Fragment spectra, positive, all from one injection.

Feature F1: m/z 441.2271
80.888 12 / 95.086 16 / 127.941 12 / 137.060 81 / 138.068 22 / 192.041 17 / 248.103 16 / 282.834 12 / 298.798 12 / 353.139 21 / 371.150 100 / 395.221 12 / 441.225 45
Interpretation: Fragment formulas: 353.139 C21H21O5+, 137.060 C8H9O2+. Ion formula C26H33O6+; adduct and structure open. Class: Isocoumarins and derivatives. Estimated probability 1.00.

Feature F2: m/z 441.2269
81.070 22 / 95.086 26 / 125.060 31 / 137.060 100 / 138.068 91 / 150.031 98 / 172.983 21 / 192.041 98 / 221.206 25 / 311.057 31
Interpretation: Main product ions: 137.060 C8H9O2+, 125.060 C7H9O2+. Tentatively CCCCCc1cc2cc(O)cc(Oc3c(O)cc(OC)cc3CCCCC)c2c(=O)o1 (C26H32O6, [M+H]+). Class: Isocoumarins and derivatives. Estimated probability 0.66.
Structure candidates for C26H32O6 [M+H]+, most likely first: CCCCCc1cc2cc(O)cc(Oc3c(O)cc(OC)cc3CCCCC)c2c(=O)o1: 66%; CCCCCc1cc2cc(O)cc(Oc3c(CCCCC)cc(O)cc3OC)c2c(=O)o1 (in silico): 3%; other: 31%

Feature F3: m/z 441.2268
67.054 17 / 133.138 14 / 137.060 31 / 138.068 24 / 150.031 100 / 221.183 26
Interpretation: Ion formula probably C26H33O6+. Estimated probability 0.86.

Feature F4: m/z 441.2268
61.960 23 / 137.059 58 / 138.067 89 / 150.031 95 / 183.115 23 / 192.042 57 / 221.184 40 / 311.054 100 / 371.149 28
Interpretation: Ion formula C26H33O6+; adduct and structure open. Estimated probability 0.96.

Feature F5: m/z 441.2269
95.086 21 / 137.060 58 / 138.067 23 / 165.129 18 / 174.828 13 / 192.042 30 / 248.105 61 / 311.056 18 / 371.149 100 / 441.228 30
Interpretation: Tentatively CCCCCc1cc2cc(O)cc(Oc3c(O)cc(OC)cc3CCCCC)c2c(=O)o1 (C26H32O6, [M+H]+). Class: Isocoumarins and derivatives. Estimated probability 0.57.
Structure candidates for C26H32O6 [M+H]+, most likely first: CCCCCc1cc2cc(O)cc(Oc3c(O)cc(OC)cc3CCCCC)c2c(=O)o1: 57%; other: 43%

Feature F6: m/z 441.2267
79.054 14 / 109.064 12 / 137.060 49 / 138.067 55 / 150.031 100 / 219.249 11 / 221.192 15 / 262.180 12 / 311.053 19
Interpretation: Ion formula probably C26H33O6+. Estimated probability 0.86.

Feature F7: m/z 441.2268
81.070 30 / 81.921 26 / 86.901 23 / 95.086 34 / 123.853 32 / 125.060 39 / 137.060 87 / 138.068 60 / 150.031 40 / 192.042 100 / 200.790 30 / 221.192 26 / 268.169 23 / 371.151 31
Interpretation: Tentatively CCCCCc1cc2cc(O)cc(Oc3c(O)cc(OC)cc3CCCCC)c2c(=O)o1 (C26H32O6, [M+H]+). Class: Isocoumarins and derivatives. Estimated probability 0.63.
Structure candidates for C26H32O6 [M+H]+, most likely first: CCCCCc1cc2cc(O)cc(Oc3c(O)cc(OC)cc3CCCCC)c2c(=O)o1: 63%; CCCCCc1cc2cc(O)cc(Oc3c(CCCCC)cc(O)cc3OC)c2c(=O)o1 (in silico): 3%; other: 34%

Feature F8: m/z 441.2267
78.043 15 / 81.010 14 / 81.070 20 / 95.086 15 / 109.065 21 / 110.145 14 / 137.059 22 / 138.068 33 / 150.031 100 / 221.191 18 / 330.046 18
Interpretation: Tentatively CCCCCc1cc2cc(O)cc(Oc3c(O)cc(OC)cc3CCCCC)c2c(=O)o1 (C26H32O6, [M+H]+). Estimated probability 0.59.
Structure candidates for C26H32O6 [M+H]+, most likely first: CCCCCc1cc2cc(O)cc(Oc3c(O)cc(OC)cc3CCCCC)c2c(=O)o1: 59%; other: 41%

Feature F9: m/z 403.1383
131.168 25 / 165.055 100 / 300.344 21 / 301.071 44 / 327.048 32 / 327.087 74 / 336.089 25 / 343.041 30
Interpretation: Assigned ions: 327.087 C18H15O6+, 165.055 C9H9O3+. Ion formula probably C21H23O8+. Estimated probability 0.51.
